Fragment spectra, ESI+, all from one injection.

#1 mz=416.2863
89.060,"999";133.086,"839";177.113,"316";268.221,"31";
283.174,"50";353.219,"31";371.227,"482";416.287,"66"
Ion C18H42NO9+, likely [M+NH4]+ of C18H38O9; structure open. Likely class: Organooxygen compounds. Retention 116 s.
Chance of each structure for C18H38O9 [M+NH4]+: 41% 3,6,9,12,15,18,21,24-octaoxahexacosan-1-ol, CCOCCOCCOCCOCCOCCOCCOCCOCCO | 59% other
Assigned peaks: 89.060 C4H9O2+ | 133.086 C6H13O3+ | 177.113 C8H17O4+ | 283.174 C12H27O7+ | 371.227 C16H35O9+ (loss of C2H7N) | 416.287 C18H42NO9+ (precursor)

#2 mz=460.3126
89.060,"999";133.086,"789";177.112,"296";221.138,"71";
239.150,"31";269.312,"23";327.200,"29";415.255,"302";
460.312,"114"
Tentatively PEG-10EO, CCOCCOCCOCCOCCOCCOCCOCCOCCOCCO (C20H42O10, [M+NH4]+). Likely class: Organooxygen compounds. Retention 123 s.
Chance of each structure for C20H42O10 [M+NH4]+: 54% PEG-10EO, CCOCCOCCOCCOCCOCCOCCOCCOCCOCCO | 46% other
Assigned peaks: 89.060 C4H9O2+ | 133.086 C6H13O3+ | 177.112 C8H17O4+ | 221.138 C10H21O5+ | 415.255 C18H39O10+ (loss of C2H7N) | 460.312 C20H46NO10+ (precursor)

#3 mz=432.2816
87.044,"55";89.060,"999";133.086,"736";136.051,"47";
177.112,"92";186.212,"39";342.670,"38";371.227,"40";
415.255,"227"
Likely Nonaethylene glycol, OCCOCCOCCOCCOCCOCCOCCOCCOCCO (C18H38O10, [M+NH4]+). Likely class: Organooxygen compounds. Retention 124 s.
Chance of each structure for C18H38O10 [M+NH4]+: 88% Nonaethylene glycol, OCCOCCOCCOCCOCCOCCOCCOCCOCCO | 12% other
Assigned peaks: 87.044 C4H7O2+ | 89.060 C4H9O2+ (*CCOCCO) | 133.086 C6H13O3+ (*CCOCCOCCO) | 177.112 C8H17O4+ (*CCOCCOCCOCCO) | 371.227 C16H35O9+ (*OCCOCCOCCOCCOCCOCCOCCOCCO) | 415.255 C18H39O10+ (loss of NH3)

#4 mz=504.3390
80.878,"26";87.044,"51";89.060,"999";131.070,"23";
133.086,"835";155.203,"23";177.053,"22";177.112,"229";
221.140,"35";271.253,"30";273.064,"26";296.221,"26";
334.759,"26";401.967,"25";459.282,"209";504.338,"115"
Tentatively CCOCCOCCOCCOCCOCCOCCOCCOCCOCCOCCO (C22H46O11, [M+NH4]+). Likely class: Organooxygen compounds. Retention 130 s.
Chance of each structure for C22H46O11 [M+NH4]+: 64% CCOCCOCCOCCOCCOCCOCCOCCOCCOCCOCCO | 3% OCCOCCOCCOCCOCCCCOCCOCCOCCOCCOCCO | 33% other
Assigned peaks: 87.044 C4H7O2+ | 89.060 C4H9O2+ | 133.086 C6H13O3+ | 177.112 C8H17O4+ | 459.282 C20H43O11+ (loss of C2H7N) | 504.338 C22H50NO11+ (precursor)

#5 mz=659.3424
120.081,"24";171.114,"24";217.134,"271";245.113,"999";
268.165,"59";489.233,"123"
Tentatively CC(NC(=O)C(N)C(C)C)C(=O)N1CCCC1C(=O)NC(Cc1ccccc1)C(=O)N1CCCC1C(=O)NC(CCC(=O)O)C(=O)O or a related isomer (C32H46N6O9, [M+H]+). Likely class: Carboxylic acids and derivatives. Retention 138 s.
Chance of each structure for C32H46N6O9 [M+H]+: 35% CC(NC(=O)C(N)C(C)C)C(=O)N1CCCC1C(=O)NC(Cc1ccccc1)C(=O)N1CCCC1C(=O)NC(CCC(=O)O)C(=O)O | 6% CC(N)C(=O)NC(C(=O)N1CCCC1C(=O)NC(Cc1ccccc1)C(=O)N1CCCC1C(=O)NC(CCC(=O)O)C(=O)O)C(C)C (in silico) | 59% other
Assigned peaks: 217.134 C13H17N2O+ | 245.113 C10H17N2O5+

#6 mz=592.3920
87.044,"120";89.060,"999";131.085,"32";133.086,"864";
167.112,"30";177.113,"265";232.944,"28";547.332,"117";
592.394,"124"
Ion C26H58NO13+, likely [M+NH4]+ of C26H54O13; structure open. Likely class: Organooxygen compounds. Retention 141 s.
Chance of each structure for C26H54O13 [M+NH4]+: 43% CCOCCOCCOCCOCCOCCOCCOCCOCCOCCOCCOCCOCCO | 5% OCCOCCOCCOCCOCCOCCCCOCCOCCOCCOCCOCCOCCO | 52% other
Assigned peaks: 87.044 C4H7O2+ | 89.060 C4H9O2+ | 133.086 C6H13O3+ | 177.113 C8H17O4+ | 547.332 C24H51O13+ (loss of C2H7N) | 592.394 C26H58NO13+ (precursor)

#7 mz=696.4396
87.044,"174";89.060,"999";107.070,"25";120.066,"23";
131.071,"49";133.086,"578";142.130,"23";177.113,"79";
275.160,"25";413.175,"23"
Likely HO-PEG15-OH, OCCOCCOCCOCCOCCOCCOCCOCCOCCOCCOCCOCCOCCOCCOCCO (C30H62O16, [M+NH4]+). Likely class: Organooxygen compounds. Retention 152 s.
Chance of each structure for C30H62O16 [M+NH4]+: 89% HO-PEG15-OH, OCCOCCOCCOCCOCCOCCOCCOCCOCCOCCOCCOCCOCCOCCOCCO | 11% other
Assigned peaks: 87.044 C4H7O2+ | 89.060 C4H9O2+ (*CCOCCO) | 131.071 C6H11O3+ | 133.086 C6H13O3+ (*CCOCCOCCO) | 177.113 C8H17O4+ (*CCOCCOCCOCCO)

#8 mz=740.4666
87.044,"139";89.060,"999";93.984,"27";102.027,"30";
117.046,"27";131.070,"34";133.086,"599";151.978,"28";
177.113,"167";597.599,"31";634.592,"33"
Likely HO-PEG16-OH, OCCOCCOCCOCCOCCOCCOCCOCCOCCOCCOCCOCCOCCOCCOCCOCCO (C32H66O17, [M+NH4]+). Likely class: Organooxygen compounds. Retention 156 s.
Chance of each structure for C32H66O17 [M+NH4]+: 83% HO-PEG16-OH, OCCOCCOCCOCCOCCOCCOCCOCCOCCOCCOCCOCCOCCOCCOCCOCCO | 17% other
Assigned peaks: 87.044 C4H7O2+ | 89.060 C4H9O2+ (*CCOCCO) | 133.086 C6H13O3+ (*CCOCCOCCO) | 177.113 C8H17O4+ (*CCOCCOCCOCCO)

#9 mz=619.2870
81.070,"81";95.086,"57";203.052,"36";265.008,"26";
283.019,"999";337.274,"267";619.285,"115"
Probably LPI 18:2, C27H49O12P, as [M+Na]+. A better scan would help confirm this. Retention 291 s.
Assigned peaks: 81.070 C6H9+ | 95.086 C7H11+ | 283.019 C6H13NaO9P+ | 337.274 C21H37O3+ | 619.285 C27H49NaO12P+ (precursor)

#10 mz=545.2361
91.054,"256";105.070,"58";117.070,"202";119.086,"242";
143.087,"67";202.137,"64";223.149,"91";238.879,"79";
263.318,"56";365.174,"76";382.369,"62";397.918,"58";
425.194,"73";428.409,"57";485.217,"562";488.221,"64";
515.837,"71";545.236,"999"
Ion C27H38NaO10+, likely [M+Na]+ of C27H38O10; structure open. Retention 305 s.
Assigned peaks: 91.054 C7H7+ | 105.070 C8H9+ | 117.070 C9H9+ | 119.086 C9H11+ | 223.149 C17H19+ | 365.174 C21H26NaO4+ | 425.194 C23H30NaO6+ | 545.236 C27H38NaO10+ (precursor)

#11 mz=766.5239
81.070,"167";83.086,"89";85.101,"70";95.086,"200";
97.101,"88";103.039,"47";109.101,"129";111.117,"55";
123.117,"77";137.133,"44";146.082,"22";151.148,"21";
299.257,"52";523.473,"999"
Low-mass fragments fit 123.117 C9H15+, 111.117 C8H15+, 109.101 C8H13+, 97.101 C7H13+, 95.086 C7H11+, 85.101 C6H13+, 83.086 C6H11+, 81.070 C6H9+. Retention 325 s.

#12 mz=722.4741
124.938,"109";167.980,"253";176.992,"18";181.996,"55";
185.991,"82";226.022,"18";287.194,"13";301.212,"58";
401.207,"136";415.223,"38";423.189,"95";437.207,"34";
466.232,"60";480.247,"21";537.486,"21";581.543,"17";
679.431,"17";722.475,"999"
Ion formula probably C40H69NO8P+. A better scan would help confirm this. Retention 327 s.

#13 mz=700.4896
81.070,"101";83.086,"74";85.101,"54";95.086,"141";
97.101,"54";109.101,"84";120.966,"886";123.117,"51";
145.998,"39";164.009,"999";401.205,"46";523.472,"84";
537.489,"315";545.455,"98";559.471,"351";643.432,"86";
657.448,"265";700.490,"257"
Ion C36H72NNaO8P+, likely [M+Na]+ of C36H72NO8P; structure open. Likely class: Glycerophospholipids. Retention 330 s.
Chance of each structure for C36H72NO8P [M+Na]+: 30% CCCCCCCCCCCCCCC(=O)OCC(COP(=O)(O)OCCNC)OC(=O)CCCCCCCCCCCCCC | 4% CCCCCCCCCCCCCCC(=O)OCC(COP(=O)(O)OCCCN)OC(=O)CCCCCCCCCCCCCC | 66% other
Assigned peaks: 81.070 C6H9+ | 83.086 C6H11+ | 85.101 C6H13+ | 95.086 C7H11+ | 97.101 C7H13+ | 109.101 C8H13+ | 123.117 C9H15+ | 164.009 C2H8NNaO4P+ | 401.205 C18H35NaO6P+ | 559.471 C34H64NaO4+ | 643.432 C33H65NaO8P+ (loss of C3H7N) | 657.448 C34H67NaO8P+ (loss of C2H5N) | 700.490 C36H72NNaO8P+ (precursor)

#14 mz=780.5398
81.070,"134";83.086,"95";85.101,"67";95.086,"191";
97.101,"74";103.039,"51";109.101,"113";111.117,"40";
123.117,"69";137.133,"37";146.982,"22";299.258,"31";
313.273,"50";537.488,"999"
Low-mass fragments fit 123.117 C9H15+, 109.101 C8H13+, 103.039 C4H7O3+, 97.101 C7H13+, 95.086 C7H11+, 85.101 C6H13+, 83.086 C6H11+, 81.070 C6H9+. Retention 331 s.

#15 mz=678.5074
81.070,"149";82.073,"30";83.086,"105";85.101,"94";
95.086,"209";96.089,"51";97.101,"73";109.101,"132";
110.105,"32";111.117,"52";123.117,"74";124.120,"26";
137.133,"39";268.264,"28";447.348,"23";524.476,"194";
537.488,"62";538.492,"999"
Composition C36H73NO8P+; not identified further. Retention 331 s.

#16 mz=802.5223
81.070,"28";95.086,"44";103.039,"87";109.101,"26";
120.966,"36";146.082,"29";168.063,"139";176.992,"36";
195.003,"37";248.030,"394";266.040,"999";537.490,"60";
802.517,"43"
Ion formula probably C40H78NNaO11P+. Likely class: Glycerophospholipids. Retention 335 s.
Chance of each structure for C40H78NO11P [M+Na]+: 16% CCCCCCCCCCCCCCCC(=O)OC(COC(=O)CCCCCCCCCCCCCC)COP(=O)(O)OCC(O)COC(=O)C(C)N (in silico) | 84% other
Assigned peaks: 95.086 C7H11+ | 103.039 C4H7O3+ | 168.063 C6H11NNaO3+ | 248.030 C6H12NNaO6P+ | 266.040 C6H14NNaO7P+ | 537.490 C34H65O4+ | 802.517 C40H78NNaO11P+ (precursor)

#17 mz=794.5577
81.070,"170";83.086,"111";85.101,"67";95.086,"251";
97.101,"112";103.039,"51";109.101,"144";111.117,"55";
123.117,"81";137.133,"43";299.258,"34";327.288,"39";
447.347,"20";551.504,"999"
Low-mass fragments fit 123.117 C9H15+, 111.117 C8H15+, 109.101 C8H13+, 103.039 C4H7O3+, 97.101 C7H13+, 95.086 C7H11+, 85.101 C6H13+, 83.086 C6H11+, 81.070 C6H9+. Retention 335 s.

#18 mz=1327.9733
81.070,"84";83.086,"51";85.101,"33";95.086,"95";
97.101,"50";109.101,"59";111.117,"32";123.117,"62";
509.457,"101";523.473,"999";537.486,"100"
Composition C70H141N2O16P2+; not identified further. This ion alone may not settle the call. Some main peaks are unassigned, so the spectrum may be mixed. Retention 336 s.

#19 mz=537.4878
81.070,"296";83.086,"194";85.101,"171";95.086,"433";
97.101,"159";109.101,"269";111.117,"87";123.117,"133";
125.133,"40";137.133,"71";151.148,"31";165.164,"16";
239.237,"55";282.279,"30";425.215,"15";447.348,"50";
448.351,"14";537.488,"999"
Ranked ion formulas (unconfirmed): C34H65O4+ 0.82. Under C34H65O4+: fragments: 239.237 C16H31O+, 151.148 C11H19+, 137.133 C10H17+, 125.133 C9H17+, 123.117 C9H15+, 111.117 C8H15+, 109.101 C8H13+, 97.101 C7H13+, 95.086 C7H11+, 85.101 C6H13+, 83.086 C6H11+, 81.070 C6H9+. Retention 337 s.

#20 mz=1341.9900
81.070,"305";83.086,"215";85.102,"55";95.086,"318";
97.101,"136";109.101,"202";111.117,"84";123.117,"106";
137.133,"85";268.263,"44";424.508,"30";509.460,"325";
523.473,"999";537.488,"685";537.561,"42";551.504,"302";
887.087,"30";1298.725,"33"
Low-mass fragments fit 137.133 C10H17+, 123.117 C9H15+, 111.117 C8H15+, 109.101 C8H13+, 97.101 C7H13+, 95.086 C7H11+, 85.102 C6H13+, 83.086 C6H11+, 81.070 C6H9+. Retention 337 s.

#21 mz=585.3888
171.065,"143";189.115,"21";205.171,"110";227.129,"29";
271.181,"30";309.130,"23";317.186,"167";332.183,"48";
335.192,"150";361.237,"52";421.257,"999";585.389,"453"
Ion formula probably C32H54N2NaO6+. This ion alone may not settle the call. Retention 342 s.
Assigned peaks: 171.065 C8H11O4+ | 205.171 C13H21N2+ | 332.183 C17H27NNaO4+ | 421.257 C22H38NaO6+ | 585.389 C32H54N2NaO6+ (precursor)

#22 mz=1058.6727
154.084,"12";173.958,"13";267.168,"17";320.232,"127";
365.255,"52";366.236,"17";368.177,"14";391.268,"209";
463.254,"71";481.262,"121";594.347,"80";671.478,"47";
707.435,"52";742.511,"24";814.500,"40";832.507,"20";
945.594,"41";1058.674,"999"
Ion C53H93N7NaO13+, likely [M+Na]+ of C53H93N7O13; structure open. Likely class: Peptidomimetics. Retention 344 s.
Chance of each structure for C53H93N7O13 [M+Na]+: 30% Surfactin C, CC(C)CCCCCCCCCC1CC(O)=NC(CCC(=O)O)C(O)=NC(CC(C)C)C(O)=NC(CC(C)C)C(O)=NC(C(C)C)C(O)=NC(CC(=O)O)C(O)=NC(CC(C)C)C(O)=NC(CC(C)C)C(=O)O1 | 10% CC(C)CCCCCCCCCCC1OC(=O)C(CC(C)C)NC(=O)C(CC(C)C)NC(=O)C(CC(=O)O)NC(=O)C(C(C)C)NC(=O)C(CC(C)C)NC(=O)C(CC(C)C)NC(=O)C(CCC(=O)O)NC1=O | 10% CCCCCCCCCCCCC1CC(=O)NC(CCC(=O)O)C(=O)NC(CC(C)C)C(=O)NC(CC(C)C)C(=O)NC(C(C)C)C(=O)NC(CC(=O)O)C(=O)NC(CC(C)C)C(=O)NC(CC(C)C)C(=O)O1 | 6% CCC(C)CCCCCCCCC1CC(O)=NC(CCC(=O)O)C(O)=NC(CC(C)C)C(O)=NC(CC(C)C)C(O)=NC(C(C)C)C(O)=NC(CC(=O)O)C(O)=NC(CC(C)C)C(O)=NC(CC(C)C)C(=O)O1 | 6% CCC(C)CCCCCCCCC1CC(=O)NC(CCC(=O)O)C(=O)NC(CC(C)C)C(=O)NC(CC(C)C)C(=O)NC(C(C)C)C(=O)NC(CC(=O)O)C(=O)NC(CC(C)C)C(=O)NC(C(C)CC)C(=O)O1 | 38% other

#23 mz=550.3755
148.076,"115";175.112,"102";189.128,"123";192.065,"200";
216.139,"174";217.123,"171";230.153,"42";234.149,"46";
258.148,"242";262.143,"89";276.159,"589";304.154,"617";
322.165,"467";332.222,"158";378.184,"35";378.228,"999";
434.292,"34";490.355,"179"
Ion formula probably C31H52NO7+. Likely class: Carboxylic acids and derivatives. Retention 345 s.
Assigned peaks: 148.076 C9H10NO+ | 175.112 C12H15O+ | 189.128 C13H17O+ | 192.065 C10H10NO3+ | 216.139 C14H18NO+ | 217.123 C14H17O2+ | 230.153 C15H20NO+ | 234.149 C14H20NO2+ | 258.148 C16H20NO2+ | 276.159 C16H22NO3+ | 304.154 C17H22NO4+ | 322.165 C17H24NO5+ | 332.222 C20H30NO3+ | 378.228 C21H32NO5+ | 490.355 C29H48NO5+ (loss of C2H4O2)

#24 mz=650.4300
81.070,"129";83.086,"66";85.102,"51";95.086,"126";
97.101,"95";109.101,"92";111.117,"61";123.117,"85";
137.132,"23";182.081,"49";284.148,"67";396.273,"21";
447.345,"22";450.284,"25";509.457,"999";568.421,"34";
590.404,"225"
Low-mass fragments fit 123.117 C9H15+, 111.117 C8H15+, 109.101 C8H13+, 97.101 C7H13+, 95.086 C7H11+, 85.102 C6H13+, 83.086 C6H11+, 81.070 C6H9+. Retention 349 s.

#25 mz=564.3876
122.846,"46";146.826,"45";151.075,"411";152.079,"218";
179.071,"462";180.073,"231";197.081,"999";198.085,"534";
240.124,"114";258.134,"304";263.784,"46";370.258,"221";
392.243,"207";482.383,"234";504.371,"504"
Ion C30H55NNaO7+, likely [M+Na]+ of C30H55NO7; structure open. A better scan would help confirm this. Retention 351 s.
Assigned peaks: 151.075 C9H11O2+ | 179.071 C10H11O3+ | 197.081 C10H13O4+ | 240.124 C12H18NO4+ | 258.134 C12H20NO5+ | 392.243 C20H35NNaO5+ | 504.371 C30H50NO5+ (loss of H5NaO2)

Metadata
Organism or sample type: Bacillus subtilis
Instrument: Q Exactive
Preparation in this study: Cultures in LB at 30 C for 18 h; cells quenched in cold methanol, sonicated, dried, resuspended in 50% methanol with 1% formic acid; C18 Kinetex column, Q-Exactive positive DDA, resolution 17,500.
Medium: LB
Data set: Bacilus subtilis fungus interaction II
Accession: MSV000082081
